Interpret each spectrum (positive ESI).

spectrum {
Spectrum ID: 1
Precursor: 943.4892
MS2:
141.020 -- 217 "C6H5O4+", 203.180 -- 192 "C15H23+", 407.331 -- 185, 435.326 -- 186, 441.335 -- 194, 453.337 -- 999 "C30H45O3+", 454.339 -- 193, 455.349 -- 307,
471.347 -- 744 "C30H47O4+", 472.352 -- 300
}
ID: Ion formula probably C47H75O19+. Observed at 4.5 min.

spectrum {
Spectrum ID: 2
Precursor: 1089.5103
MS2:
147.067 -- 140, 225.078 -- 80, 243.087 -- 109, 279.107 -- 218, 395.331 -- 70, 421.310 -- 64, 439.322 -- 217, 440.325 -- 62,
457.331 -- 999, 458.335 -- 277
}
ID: Ion formula C52H81O24+; adduct and structure open. This scan alone may not settle the call. Observed at 4.6 min.

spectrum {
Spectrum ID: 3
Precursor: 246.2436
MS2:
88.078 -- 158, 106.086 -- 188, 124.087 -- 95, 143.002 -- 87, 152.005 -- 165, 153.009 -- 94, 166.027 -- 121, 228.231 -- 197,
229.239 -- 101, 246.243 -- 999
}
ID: Ion formula probably C14H32NO2+. Observed at 4.6 min.

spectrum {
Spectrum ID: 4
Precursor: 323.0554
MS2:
121.029 -- 94 "C7H5O2+", 134.036 -- 90 "C8H6O2+•", 149.024 -- 799 "C8H5O3+", 150.027 -- 66, 161.023 -- 181 "C9H5O3+", 162.031 -- 62, 178.026 -- 182 "C9H6O4+•", 223.076 -- 66 "C15H11O2+ (C3O4 lost)",
279.066 -- 128 "C17H11O4+ (CO2 lost)", 323.056 -- 999 "precursor"
}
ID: Tentatively 7-hydroxy-6-(2-oxochromen-7-yl)oxychromen-2-one, O=c1ccc2ccc(Oc3cc4ccc(=O)oc4cc3O)cc2o1 or a related isomer (C18H10O6, [M+H]+). Observed at 4.6 min.
Ranked candidates for C18H10O6 [M+H]+: 15% Edgeworin, O=c1ccc2ccc(Oc3cc4ccc(O)cc4oc3=O)cc2o1 | 7% 7-hydroxy-6-(2-oxochromen-7-yl)oxychromen-2-one, O=c1ccc2ccc(Oc3cc4ccc(=O)oc4cc3O)cc2o1 | 5% 4-hydroxy-3-(2-oxochromen-3-yl)oxychromen-2-one, O=c1oc2ccccc2cc1Oc1c(O)c2ccccc2oc1=O | 4% 8-hydroxy-7-(2-oxochromen-7-yl)oxychromen-2-one, O=c1ccc2ccc(Oc3ccc4ccc(=O)oc4c3O)cc2o1 | 4% O=c1ccc2ccc(Oc3c(O)ccc4ccc(=O)oc34)cc2o1 (in silico) | 65% none of these

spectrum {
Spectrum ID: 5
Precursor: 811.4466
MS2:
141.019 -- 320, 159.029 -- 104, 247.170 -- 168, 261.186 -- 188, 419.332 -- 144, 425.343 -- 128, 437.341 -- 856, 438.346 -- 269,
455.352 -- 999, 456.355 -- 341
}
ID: Ion formula C42H67O15+; adduct and structure open. Observed at 4.7 min.

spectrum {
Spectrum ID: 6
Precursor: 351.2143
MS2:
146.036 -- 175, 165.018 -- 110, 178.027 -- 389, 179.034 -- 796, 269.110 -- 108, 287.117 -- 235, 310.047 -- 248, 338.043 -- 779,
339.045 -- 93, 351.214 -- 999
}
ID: Ion formula probably C18H32NaO5+. The call may need more than this one scan. Observed at 4.7 min.

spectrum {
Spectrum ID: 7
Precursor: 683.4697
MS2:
351.215 -- 540 "C18H32NaO5+", 352.219 -- 127, 353.230 -- 999 "C27H29+", 354.234 -- 212
}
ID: Ion formula probably C36H68NaO10+. Observed at 4.7 min.

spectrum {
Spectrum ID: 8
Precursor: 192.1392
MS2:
91.055 -- 456 "C7H7+", 105.068 -- 66, 107.051 -- 155, 109.064 -- 111, 119.050 -- 999 "C8H7O+ (C4H11N lost)", 120.093 -- 63, 135.045 -- 98, 175.029 -- 58,
181.036 -- 114, 192.140 -- 103 "precursor"
}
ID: Ion formula C12H18NO+; adduct and structure open. This scan alone may not settle the call. Observed at 4.7 min.

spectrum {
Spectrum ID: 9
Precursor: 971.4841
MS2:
129.056 -- 102 "C6H9O3+", 141.019 -- 161 "C6H5O4+", 147.066 -- 120 "C6H11O4+", 275.166 -- 107 "C17H23O3+", 411.290 -- 174 "C27H39O3+", 439.322 -- 192 "C29H43O3+", 451.322 -- 677 "C30H43O3+", 452.325 -- 203,
469.331 -- 999, 470.335 -- 289
}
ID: Ion formula C48H75O20+; adduct and structure open. Observed at 4.8 min.

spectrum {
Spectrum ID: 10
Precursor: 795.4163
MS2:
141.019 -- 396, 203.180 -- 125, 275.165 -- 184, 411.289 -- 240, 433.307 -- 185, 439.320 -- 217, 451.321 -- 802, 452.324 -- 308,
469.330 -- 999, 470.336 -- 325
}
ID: Ion formula C41H63O15+; adduct and structure open. Another ion of the same compound would help confirm this. Observed at 4.8 min.

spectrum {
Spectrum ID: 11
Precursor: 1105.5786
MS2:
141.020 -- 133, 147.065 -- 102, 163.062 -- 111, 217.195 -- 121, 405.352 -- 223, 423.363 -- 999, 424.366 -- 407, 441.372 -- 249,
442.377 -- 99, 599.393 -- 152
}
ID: Ion formula C54H89O23+; adduct and structure open. This scan alone may not settle the call. Observed at 4.9 min.

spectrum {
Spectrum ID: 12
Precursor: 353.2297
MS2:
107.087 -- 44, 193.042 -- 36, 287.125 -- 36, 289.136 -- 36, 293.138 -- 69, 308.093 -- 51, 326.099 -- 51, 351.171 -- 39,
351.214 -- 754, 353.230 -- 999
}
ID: Small ions: 107.087 C8H11+. Formula candidates: C15H33N2O7+ (40% of fragment height). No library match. Observed at 4.9 min.

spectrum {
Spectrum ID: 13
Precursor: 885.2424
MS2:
177.055 -- 36 "C10H9O3+", 199.037 -- 40 "C10H8NaO3+", 343.081 -- 209 "C16H16NaO7+", 344.081 -- 31, 349.167 -- 35 "C19H25O6+", 439.359 -- 43, 545.241 -- 32, 579.146 -- 68 "C19H31O20+",
597.154 -- 51, 885.243 -- 999 "precursor"
}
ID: Ion formula probably C40H46NaO21+. Observed at 5.0 min.
Ranked candidates for C40H46O21 [M+Na]+: 15% COc1cc(C=CC(=O)OCC2OC(COC(C)=O)(OC3OC(COC(C)=O)C(OC(C)=O)C(O)C3OC(C)=O)C(OC(=O)C=Cc3ccc(O)c(OC)c3)C2O)ccc1O | 5% COc1cc(C=CC(=O)OCC2OC(COC(C)=O)(OC3OC(COC(C)=O)C(OC(C)=O)C(OC(C)=O)C3O)C(OC(=O)C=Cc3ccc(O)c(OC)c3)C2O)ccc1O | 5% COc1cc(C=CC(=O)OCC2OC(COC(C)=O)(OC3OC(COC(C)=O)C(O)C(OC(C)=O)C3OC(C)=O)C(OC(=O)C=Cc3ccc(O)c(OC)c3)C2O)ccc1O | 75% none of these

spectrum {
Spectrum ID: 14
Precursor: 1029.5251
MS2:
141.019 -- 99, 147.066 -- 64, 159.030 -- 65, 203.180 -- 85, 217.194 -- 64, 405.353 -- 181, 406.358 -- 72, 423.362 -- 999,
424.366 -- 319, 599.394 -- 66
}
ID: Ion formula probably C51H81O21+. This scan alone may not settle the call. Observed at 5.1 min.

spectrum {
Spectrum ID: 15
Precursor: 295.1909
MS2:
81.070 -- 96 "C6H9+", 105.069 -- 68, 107.086 -- 116 "C8H11+", 109.065 -- 86 "C7H9O+", 119.087 -- 117, 133.103 -- 76 "C10H13+", 137.060 -- 999 "C8H9O2+", 138.063 -- 61,
161.097 -- 79 "C11H13O+", 237.111 -- 61
}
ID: C17H27O4+; most likely C17H26O4 as [M+H]+. No structure assigned. Observed at 5.3 min.

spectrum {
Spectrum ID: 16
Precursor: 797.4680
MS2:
141.019 -- 467 "C6H5O4+", 159.030 -- 148 "C6H7O5+", 203.180 -- 295 "C15H23+", 217.196 -- 179 "C16H25+", 221.191 -- 151 "C15H25O+", 405.352 -- 158 "C30H45+", 423.363 -- 999 "C30H47O+", 424.366 -- 340,
441.373 -- 751, 442.376 -- 241
}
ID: Tentatively Soyasaponin III, CC1(C)CC(O)C2(C)CCC3(C)C(=CCC4C5(C)CCC(OC6OC(C(=O)O)C(O)C(O)C6OC6OC(CO)C(O)C(O)C6O)C(C)(CO)C5CCC43C)C2C1 or a related isomer (C42H68O14, [M+H]+). Likely class: Prenol lipids. Observed at 5.4 min.
Ranked candidates for C42H68O14 [M+H]+: 69% Soyasaponin III, CC1(C)CC(O)C2(C)CCC3(C)C(=CCC4C5(C)CCC(OC6OC(C(=O)O)C(O)C(O)C6OC6OC(CO)C(O)C(O)C6O)C(C)(CO)C5CCC43C)C2C1 | 7% CC1(C)CC2C3=CCC4C5(C)CCC(OC6OC(C(=O)O)C(O)C(O)C6OC6OC(CO)C(O)C(O)C6O)C(C)(CO)C5CCC4(C)C3(C)CCC2(C)CC1O | 24% none of these

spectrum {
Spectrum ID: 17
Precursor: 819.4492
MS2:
203.180 -- 13 "C15H23+", 269.063 -- 15, 335.030 -- 15, 343.065 -- 29 "C12H16NaO10+", 361.076 -- 217 "C12H18NaO11+", 362.078 -- 33, 423.363 -- 15, 427.216 -- 29 "C25H31O6+",
481.366 -- 13 "C30H50NaO3+", 819.450 -- 999 "precursor"
}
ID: Tentatively Soyasaponin III, CC1(C)CC(O)C2(C)CCC3(C)C(=CCC4C5(C)CCC(OC6OC(C(=O)O)C(O)C(O)C6OC6OC(CO)C(O)C(O)C6O)C(C)(CO)C5CCC43C)C2C1 or a related isomer (C42H68O14, [M+Na]+). Observed at 5.4 min.
Ranked candidates for C42H68O14 [M+Na]+: 54% Soyasaponin III, CC1(C)CC(O)C2(C)CCC3(C)C(=CCC4C5(C)CCC(OC6OC(C(=O)O)C(O)C(O)C6OC6OC(CO)C(O)C(O)C6O)C(C)(CO)C5CCC43C)C2C1 | 6% CC1(C)CC2C3=CCC4C5(C)CCC(OC6OC(C(=O)O)C(O)C(O)C6OC6OC(CO)C(O)C(O)C6O)C(C)(CO)C5CCC4(C)C3(C)CCC2(C)CC1O | 6% CC1(C)CCC2(CO)C(O)CC3(C)C(=CCC4C5(C)CCC(OC6OC(C(=O)O)C(O)C(O)C6OC6OC(CO)C(O)C(O)C6O)C(C)(C)C5CCC43C)C2C1 | 34% none of these

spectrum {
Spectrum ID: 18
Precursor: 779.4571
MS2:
129.055 -- 117 "C6H9O3+", 141.019 -- 305 "C6H5O4+", 147.066 -- 110 "C6H11O4+", 245.191 -- 188 "C17H25O+", 381.317 -- 144 "C27H41O+", 409.348 -- 119 "C29H45O+", 421.348 -- 617 "C30H45O+", 422.350 -- 193,
439.357 -- 999, 440.361 -- 342
}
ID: C42H67O13+; most likely C42H66O13 as [M+H]+. No structure assigned. Observed at 5.5 min.

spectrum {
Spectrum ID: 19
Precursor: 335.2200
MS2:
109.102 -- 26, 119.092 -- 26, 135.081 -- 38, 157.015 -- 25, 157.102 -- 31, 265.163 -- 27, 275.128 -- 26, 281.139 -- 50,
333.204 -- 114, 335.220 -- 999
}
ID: C18H32NaO4+; most likely C18H32O4 as [M+Na]+. No structure assigned. Observed at 5.5 min.

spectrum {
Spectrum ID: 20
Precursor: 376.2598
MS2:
125.071 -- 42 "C6H9N2O+", 208.145 -- 45 "C11H18N3O+", 209.129 -- 179 "C11H17N2O2+", 218.129 -- 86, 275.178 -- 91 "C16H23N2O2+", 292.203 -- 235 "C16H26N3O2+ (C5H8O lost)", 293.187 -- 157 "C16H25N2O3+ (C5H9N lost)", 302.187 -- 312 "C17H24N3O2+ (C4H10O lost)",
303.189 -- 68, 376.260 -- 999 "precursor"
}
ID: Likely CC(C)(C)C(=O)Nc1cc(NC(=O)C(C)(C)C)cc(NC(=O)C(C)(C)C)c1 (C21H33N3O3, [M+H]+). Likely class: Benzene and substituted derivatives. Observed at 5.5 min.
Ranked candidates for C21H33N3O3 [M+H]+: 71% CC(C)(C)C(=O)Nc1cc(NC(=O)C(C)(C)C)cc(NC(=O)C(C)(C)C)c1 | 29% none of these

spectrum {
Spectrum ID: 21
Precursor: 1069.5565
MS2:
127.040 -- 80 "C6H7O3+", 141.018 -- 89 "C6H5O4+", 145.050 -- 308 "C6H9O4+", 147.065 -- 73 "C6H11O4+", 217.196 -- 125 "C16H25+", 405.352 -- 217 "C30H45+", 423.363 -- 999 "C30H47O+", 424.367 -- 290,
567.405 -- 98, 599.399 -- 70 "C36H55O7+"
}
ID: [M+H]+ of C54H84O21; probably Soyasaponin bg, CC1=C(O)C(=O)CC(OC2CC(C)(C)CC3C4=CCC5C6(C)CCC(OC7OC(C(=O)O)C(O)C(O)C7OC7OC(CO)C(O)C(O)C7OC7OC(C)C(O)C(O)C7O)C(C)(CO)C6CCC5(C)C4(C)CCC23C)O1 or a near isomer. Observed at 5.6 min.
Ranked candidates for C54H84O21 [M+H]+: 71% Soyasaponin bg, CC1=C(O)C(=O)CC(OC2CC(C)(C)CC3C4=CCC5C6(C)CCC(OC7OC(C(=O)O)C(O)C(O)C7OC7OC(CO)C(O)C(O)C7OC7OC(C)C(O)C(O)C7O)C(C)(CO)C6CCC5(C)C4(C)CCC23C)O1 | 29% none of these

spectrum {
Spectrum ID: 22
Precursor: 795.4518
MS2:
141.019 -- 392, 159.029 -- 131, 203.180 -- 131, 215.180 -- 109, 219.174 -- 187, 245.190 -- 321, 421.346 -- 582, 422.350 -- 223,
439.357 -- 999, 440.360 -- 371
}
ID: Ion formula C42H67O14+; adduct and structure open. This scan alone may not settle the call. Observed at 5.6 min.

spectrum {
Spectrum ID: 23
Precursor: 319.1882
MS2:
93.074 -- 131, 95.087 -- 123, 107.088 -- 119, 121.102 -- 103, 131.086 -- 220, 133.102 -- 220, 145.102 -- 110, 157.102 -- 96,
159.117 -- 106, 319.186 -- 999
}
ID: Small ions: 133.102 C10H13+, 121.102 C9H13+. No confident formula. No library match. Observed at 5.8 min.

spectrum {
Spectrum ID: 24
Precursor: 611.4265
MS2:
299.198 -- 108, 317.209 -- 999 "C18H30NaO3+", 318.213 -- 211
}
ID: Ion formula probably C36H60NaO6+. Observed at 6.2 min.

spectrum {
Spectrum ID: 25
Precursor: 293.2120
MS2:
91.056 -- 427 "C7H7+", 93.071 -- 260 "C7H9+", 95.086 -- 225 "C7H11+", 105.071 -- 341 "C8H9+", 107.087 -- 292 "C8H11+", 109.066 -- 238 "C7H9O+", 119.086 -- 312 "C9H11+", 131.086 -- 358 "C10H11+",
133.103 -- 287 "C10H13+", 219.174 -- 999
}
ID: Ion formula C18H29O3+; adduct and structure open. Observed at 6.3 min.

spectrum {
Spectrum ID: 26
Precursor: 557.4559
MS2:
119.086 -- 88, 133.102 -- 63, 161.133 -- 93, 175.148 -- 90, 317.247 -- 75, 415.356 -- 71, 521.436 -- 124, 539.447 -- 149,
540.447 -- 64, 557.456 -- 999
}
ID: Mass differences fit H2O to 539.447, 2 H2O to 521.436. Small ions: 161.133 C12H17+, 133.102 C10H13+, 119.086 C9H11+. No confident formula. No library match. Observed at 6.5 min.

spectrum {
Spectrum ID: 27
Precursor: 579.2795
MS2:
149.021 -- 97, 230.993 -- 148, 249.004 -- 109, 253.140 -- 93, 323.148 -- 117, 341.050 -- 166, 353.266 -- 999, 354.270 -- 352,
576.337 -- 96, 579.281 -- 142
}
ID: Ion formula probably C25H48NaO11S+. This scan alone may not settle the call. Observed at 6.6 min.

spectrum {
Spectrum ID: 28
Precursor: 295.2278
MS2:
81.071 -- 507 "C6H9+", 91.056 -- 554 "C7H7+", 93.071 -- 843 "C7H9+", 95.086 -- 562 "C7H11+", 107.086 -- 469 "C8H11+", 133.102 -- 439 "C10H13+", 135.118 -- 467 "C10H15+", 151.112 -- 999,
163.112 -- 432 "C11H15O+", 179.144 -- 961 "C12H19O+"
}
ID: C18H31O3+; most likely C18H30O3 as [M+H]+. No structure assigned. Observed at 6.6 min.

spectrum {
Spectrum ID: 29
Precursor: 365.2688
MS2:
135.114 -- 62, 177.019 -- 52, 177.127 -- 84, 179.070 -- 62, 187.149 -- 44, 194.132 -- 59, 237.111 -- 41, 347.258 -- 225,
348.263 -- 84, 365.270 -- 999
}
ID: Ion formula probably C22H37O4+. Observed at 6.6 min.

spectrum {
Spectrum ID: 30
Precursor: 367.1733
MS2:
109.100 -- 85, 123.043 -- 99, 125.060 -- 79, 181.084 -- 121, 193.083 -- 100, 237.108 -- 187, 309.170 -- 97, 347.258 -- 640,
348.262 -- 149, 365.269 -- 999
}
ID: Ion formula probably C17H28NaO7+. The call may need more than this one scan. Much of the strong signal is not assigned to this ion. Observed at 6.7 min.

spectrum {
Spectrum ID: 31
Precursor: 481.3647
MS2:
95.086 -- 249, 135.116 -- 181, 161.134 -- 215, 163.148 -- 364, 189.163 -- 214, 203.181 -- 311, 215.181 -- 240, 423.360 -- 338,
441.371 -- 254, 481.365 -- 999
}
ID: Small ions: 161.134 C12H17+, 95.086 C7H11+. No confident formula. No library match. Observed at 7.2 min.

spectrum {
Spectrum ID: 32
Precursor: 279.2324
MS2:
67.056 -- 258, 79.056 -- 163 "C6H7+", 81.071 -- 933 "C6H9+", 93.071 -- 198 "C7H9+", 95.087 -- 999 "C7H11+", 109.102 -- 496 "C8H13+", 121.102 -- 145 "C9H13+", 123.117 -- 280 "C9H15+",
133.101 -- 131, 135.119 -- 141
}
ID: Probably FA 18:3, C18H30O2, as [M+H]+. Observed at 7.6 min.

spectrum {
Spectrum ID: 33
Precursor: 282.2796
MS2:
69.071 -- 696, 83.087 -- 896, 93.071 -- 749 "C7H9+", 95.087 -- 791 "C7H11+", 97.065 -- 720 "C6H9O+", 97.102 -- 999 "C7H13+", 100.077 -- 634 "C5H10NO+", 107.086 -- 833 "C8H11+",
121.102 -- 842 "C9H13+", 135.118 -- 693 "C10H15+"
}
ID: C18H36NO+; most likely C18H35NO as [M+H]+. No structure assigned. Likely class: Fatty Acyls. Observed at 7.9 min.

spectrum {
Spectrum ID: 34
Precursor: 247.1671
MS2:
107.062 -- 74 "C6H7N2+", 124.087 -- 999 "C6H10N3+", 131.003 -- 47, 148.088 -- 228 "C8H10N3+ (C4H9N3 lost)", 165.114 -- 133 "C8H13N4+ (C4H6N2 lost)"
}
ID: Ion formula probably C12H19N6+. Observed at 8.0 min.

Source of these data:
Organism: Ceratotherium simum simum
Instrument: maXis
Preparation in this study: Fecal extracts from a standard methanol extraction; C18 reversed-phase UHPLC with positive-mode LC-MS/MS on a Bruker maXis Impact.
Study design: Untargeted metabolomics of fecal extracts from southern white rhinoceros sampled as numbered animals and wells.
Material: feces
Method: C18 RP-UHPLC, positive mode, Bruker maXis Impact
Extract: methanol
Study: SD Zoo - TheWilds - Maxis
Accession: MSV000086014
